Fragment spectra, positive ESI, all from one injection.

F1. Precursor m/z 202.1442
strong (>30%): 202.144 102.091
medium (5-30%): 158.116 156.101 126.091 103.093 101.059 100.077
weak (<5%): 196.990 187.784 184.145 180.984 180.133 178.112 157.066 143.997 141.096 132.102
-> Precursor loses C2H6O to 156.101. Ion C10H20NO3+, likely [M+H]+ of C10H19NO3; structure open. This scan alone may not settle the call. Confidence 0.89. Elutes at 120 s.

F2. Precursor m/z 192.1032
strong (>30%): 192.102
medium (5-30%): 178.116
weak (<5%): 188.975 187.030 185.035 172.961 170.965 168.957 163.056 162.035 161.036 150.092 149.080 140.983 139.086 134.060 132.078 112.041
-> Precursor loses C2H2O to 150.092. Tentative composition C11H14NO2+. This scan alone may not settle the call. Elutes at 124 s.

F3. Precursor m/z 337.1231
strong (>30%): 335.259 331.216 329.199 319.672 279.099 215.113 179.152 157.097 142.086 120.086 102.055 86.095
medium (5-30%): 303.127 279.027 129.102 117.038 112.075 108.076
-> Low-mass fragments fit 102.055 C4H8NO2+, 86.095 C5H12N+. Often a marker: 86.095 (leucine or isoleucine immonium); isomers are possible. No formula scored well. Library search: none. Elutes at 113 s.

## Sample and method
Source: Homo sapiens
Instrument: impact
Study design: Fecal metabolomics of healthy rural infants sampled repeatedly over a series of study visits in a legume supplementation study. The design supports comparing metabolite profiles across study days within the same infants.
This injection: method: C18 reverse phase, ESI positive, Maxis Impact HD; time: day 6; extract: ethanol-water (9:1); clinical group: healthy; material: feces
Project: Malawi Legume Study
Tags: Stool, metabolomics
Accession: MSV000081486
